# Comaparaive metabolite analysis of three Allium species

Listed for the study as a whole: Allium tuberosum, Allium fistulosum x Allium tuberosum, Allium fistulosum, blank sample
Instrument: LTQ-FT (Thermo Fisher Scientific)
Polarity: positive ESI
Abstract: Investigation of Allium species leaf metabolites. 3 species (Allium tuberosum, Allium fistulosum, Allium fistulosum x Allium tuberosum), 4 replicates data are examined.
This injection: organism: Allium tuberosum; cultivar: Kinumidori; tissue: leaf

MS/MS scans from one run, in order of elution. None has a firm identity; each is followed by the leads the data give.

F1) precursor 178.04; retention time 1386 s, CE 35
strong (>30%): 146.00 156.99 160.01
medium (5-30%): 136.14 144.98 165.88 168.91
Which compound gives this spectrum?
Ion formula probably C6H12NOS2+. This ion alone may not settle the call.

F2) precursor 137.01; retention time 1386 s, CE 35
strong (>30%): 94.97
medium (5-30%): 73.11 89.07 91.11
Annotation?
Ion formula probably C4H9OS2+. A better scan would help confirm this.

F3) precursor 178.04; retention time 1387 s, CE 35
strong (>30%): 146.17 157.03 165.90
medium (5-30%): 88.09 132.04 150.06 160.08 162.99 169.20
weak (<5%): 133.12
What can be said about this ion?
Ion formula probably C6H12NOS2+. This ion alone may not settle the call.

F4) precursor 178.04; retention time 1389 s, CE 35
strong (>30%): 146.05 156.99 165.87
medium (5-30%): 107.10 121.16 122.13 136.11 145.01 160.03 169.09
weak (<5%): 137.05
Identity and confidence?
Ion formula probably C6H12NOS2+. This ion alone may not settle the call.

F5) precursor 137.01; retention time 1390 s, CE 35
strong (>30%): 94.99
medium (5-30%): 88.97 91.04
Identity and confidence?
Ion formula probably C4H9OS2+. A better scan would help confirm this.

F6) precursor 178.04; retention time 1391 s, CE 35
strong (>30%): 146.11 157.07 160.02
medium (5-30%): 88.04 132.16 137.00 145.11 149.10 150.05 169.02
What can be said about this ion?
Ion formula probably C6H12NOS2+. This ion alone may not settle the call.

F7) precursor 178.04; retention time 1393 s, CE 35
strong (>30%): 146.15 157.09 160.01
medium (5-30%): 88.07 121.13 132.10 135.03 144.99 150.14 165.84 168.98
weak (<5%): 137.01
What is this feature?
Ion formula probably C6H12NOS2+. This ion alone may not settle the call.

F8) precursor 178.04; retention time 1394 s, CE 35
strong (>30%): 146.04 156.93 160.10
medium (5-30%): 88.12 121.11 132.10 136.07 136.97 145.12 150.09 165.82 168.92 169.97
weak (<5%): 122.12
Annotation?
Ion formula probably C6H12NOS2+. This ion alone may not settle the call.

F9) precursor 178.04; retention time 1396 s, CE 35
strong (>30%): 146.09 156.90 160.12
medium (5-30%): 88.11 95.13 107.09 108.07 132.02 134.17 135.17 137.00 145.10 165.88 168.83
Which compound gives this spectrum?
Ion formula probably C6H12NOS2+. This ion alone may not settle the call.

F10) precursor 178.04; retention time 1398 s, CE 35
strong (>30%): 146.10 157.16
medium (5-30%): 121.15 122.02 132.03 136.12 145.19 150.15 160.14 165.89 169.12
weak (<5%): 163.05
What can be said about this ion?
Ion formula probably C6H12NOS2+. This ion alone may not settle the call.

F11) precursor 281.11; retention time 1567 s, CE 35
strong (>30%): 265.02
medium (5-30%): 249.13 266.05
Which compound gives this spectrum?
Ion formula probably C17H17N2S+. A better scan would help confirm this.

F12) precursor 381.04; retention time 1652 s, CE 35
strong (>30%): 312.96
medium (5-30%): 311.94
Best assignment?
Likely inorganic or metal-containing ion. Estimated probability 0.65.

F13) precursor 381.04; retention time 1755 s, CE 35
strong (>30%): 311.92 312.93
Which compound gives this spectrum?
Likely inorganic or metal-containing ion. Estimated probability 0.65.

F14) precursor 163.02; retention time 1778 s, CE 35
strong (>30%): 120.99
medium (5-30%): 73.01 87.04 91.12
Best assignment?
Likely inorganic or metal-containing ion. A better scan would help confirm this. Estimated probability 0.78.

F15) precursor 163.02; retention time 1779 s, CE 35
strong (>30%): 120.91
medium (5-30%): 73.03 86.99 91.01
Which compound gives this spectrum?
Likely inorganic or metal-containing ion. A better scan would help confirm this. Estimated probability 0.77.

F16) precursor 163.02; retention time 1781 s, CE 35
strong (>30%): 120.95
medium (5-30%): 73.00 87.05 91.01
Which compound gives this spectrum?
Likely inorganic or metal-containing ion. A better scan would help confirm this. Estimated probability 0.78.

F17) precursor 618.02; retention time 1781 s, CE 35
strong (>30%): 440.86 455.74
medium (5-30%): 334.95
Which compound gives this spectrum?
Likely inorganic or metal-containing ion. Estimated probability 0.65.

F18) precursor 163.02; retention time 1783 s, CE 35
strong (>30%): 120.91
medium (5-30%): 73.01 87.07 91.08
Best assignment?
Likely inorganic or metal-containing ion. A better scan would help confirm this. Estimated probability 0.78.

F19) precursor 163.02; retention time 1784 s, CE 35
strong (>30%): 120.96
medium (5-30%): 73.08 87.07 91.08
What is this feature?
Likely inorganic or metal-containing ion. A better scan would help confirm this. Estimated probability 0.78.

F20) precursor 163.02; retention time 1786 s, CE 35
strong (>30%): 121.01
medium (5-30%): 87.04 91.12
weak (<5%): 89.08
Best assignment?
Likely inorganic or metal-containing ion. A better scan would help confirm this. Estimated probability 0.78.

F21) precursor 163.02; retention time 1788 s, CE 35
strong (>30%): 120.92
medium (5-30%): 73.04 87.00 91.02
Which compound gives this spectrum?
Likely inorganic or metal-containing ion. A better scan would help confirm this. Estimated probability 0.78.

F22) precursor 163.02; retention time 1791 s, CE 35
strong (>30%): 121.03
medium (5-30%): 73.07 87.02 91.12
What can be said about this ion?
Likely inorganic or metal-containing ion. A better scan would help confirm this. Estimated probability 0.78.

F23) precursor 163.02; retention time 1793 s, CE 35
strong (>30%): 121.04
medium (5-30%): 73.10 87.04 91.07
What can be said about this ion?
Likely inorganic or metal-containing ion. A better scan would help confirm this. Estimated probability 0.78.

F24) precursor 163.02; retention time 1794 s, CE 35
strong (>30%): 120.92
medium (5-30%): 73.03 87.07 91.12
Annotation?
Likely inorganic or metal-containing ion. A better scan would help confirm this. Estimated probability 0.78.

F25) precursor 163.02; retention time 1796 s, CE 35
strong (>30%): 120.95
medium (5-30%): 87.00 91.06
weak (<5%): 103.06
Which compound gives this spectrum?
Likely inorganic or metal-containing ion. A better scan would help confirm this. Estimated probability 0.77.

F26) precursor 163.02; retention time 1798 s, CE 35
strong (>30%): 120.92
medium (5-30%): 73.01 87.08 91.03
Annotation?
Likely inorganic or metal-containing ion. A better scan would help confirm this. Estimated probability 0.78.

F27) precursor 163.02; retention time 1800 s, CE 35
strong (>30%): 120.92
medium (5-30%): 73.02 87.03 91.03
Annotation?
Likely inorganic or metal-containing ion. A better scan would help confirm this. Estimated probability 0.78.

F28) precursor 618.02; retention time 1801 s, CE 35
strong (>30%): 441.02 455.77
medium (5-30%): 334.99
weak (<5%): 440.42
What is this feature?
Likely inorganic or metal-containing ion. A better scan would help confirm this. Estimated probability 0.78.

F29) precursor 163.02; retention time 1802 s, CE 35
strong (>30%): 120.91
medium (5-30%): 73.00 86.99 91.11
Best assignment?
Likely inorganic or metal-containing ion. A better scan would help confirm this. Estimated probability 0.78.
